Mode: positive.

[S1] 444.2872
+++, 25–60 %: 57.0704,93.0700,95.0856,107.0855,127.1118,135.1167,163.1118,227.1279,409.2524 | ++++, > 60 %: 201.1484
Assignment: Fragments with one fitting formula: 135.1167 C10H15+, 95.0856 C7H11+, 57.0704 C4H9+. Ranked ion formulas (unconfirmed): C23H43NO5P+, score 0.16. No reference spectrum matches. Retention 250 s.

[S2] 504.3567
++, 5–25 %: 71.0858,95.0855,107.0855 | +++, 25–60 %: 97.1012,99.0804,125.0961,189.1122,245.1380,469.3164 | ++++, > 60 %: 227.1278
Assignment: Fragments with one fitting formula: 97.1012 C7H13+, 95.0855 C7H11+, 71.0858 C5H11+. No confident formula. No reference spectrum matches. Retention 250 s.

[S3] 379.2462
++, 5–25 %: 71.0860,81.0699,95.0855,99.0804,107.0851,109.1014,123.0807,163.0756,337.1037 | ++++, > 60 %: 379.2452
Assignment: Best ion formula, uncertain: C22H35O5+. This scan alone may not settle the call. Retention 249 s.

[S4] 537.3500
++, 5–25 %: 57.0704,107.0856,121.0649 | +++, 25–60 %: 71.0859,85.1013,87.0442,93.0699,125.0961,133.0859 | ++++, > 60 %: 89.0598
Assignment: Fragments with one fitting formula: 89.0598 C4H9O2+, 87.0442 C4H7O2+, 71.0859 C5H11+. Commonly read as 89.0598 (polyethylene glycol unit), though other structures fit. No confident formula. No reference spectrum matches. Retention 250 s.

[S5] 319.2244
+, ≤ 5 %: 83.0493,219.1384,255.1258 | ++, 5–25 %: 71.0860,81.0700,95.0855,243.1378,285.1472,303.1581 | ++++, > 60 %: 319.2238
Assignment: Fragments with one fitting formula: 95.0855 C7H11+, 81.0700 C6H9+, 71.0860 C5H11+. No confident formula. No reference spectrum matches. Retention 249 s.

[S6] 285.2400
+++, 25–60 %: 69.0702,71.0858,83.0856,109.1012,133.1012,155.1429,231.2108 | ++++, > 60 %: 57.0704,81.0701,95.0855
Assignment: Fragments with one fitting formula: 81.0701 C6H9+, 71.0858 C5H11+, 57.0704 C4H9+. No confident formula. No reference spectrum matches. Retention 250 s.

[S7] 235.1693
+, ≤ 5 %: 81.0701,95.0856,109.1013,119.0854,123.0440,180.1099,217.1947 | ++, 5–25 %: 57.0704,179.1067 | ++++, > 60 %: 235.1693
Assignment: Losses from the precursor: C4H8 to 179.1067. Likely 3,5-Ditert-butyl-4-hydroxybenzaldehyde, CC(C)(C)c1cc(C=O)cc(C(C)(C)C)c1O (C15H22O2, [M+H]+). Retention 250 s.
Ranked candidates for C15H22O2 [M+H]+: 3,5-Ditert-butyl-4-hydroxybenzaldehyde, CC(C)(C)c1cc(C=O)cc(C(C)(C)C)c1O (0.85) | 3,5-Di-tert-butylsalicylaldehyde, CC(C)(C)c1cc(C=O)c(O)c(C(C)(C)C)c1 (0.06) | other (0.09)

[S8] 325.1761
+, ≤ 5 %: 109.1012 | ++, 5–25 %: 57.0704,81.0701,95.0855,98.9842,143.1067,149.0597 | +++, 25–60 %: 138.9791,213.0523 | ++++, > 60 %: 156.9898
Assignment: Ion C14H30O6P+, likely [M+H]+ of C14H29O6P; structure open. Likely class: Organic phosphonic acids and derivatives. Retention 249 s.

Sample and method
Organism: Homo sapiens
Acquired on: Q Exactive
Material: arm skin swab
Time: day 5
Method: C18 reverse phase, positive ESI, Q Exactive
Extract: ethanol-water (9:1)
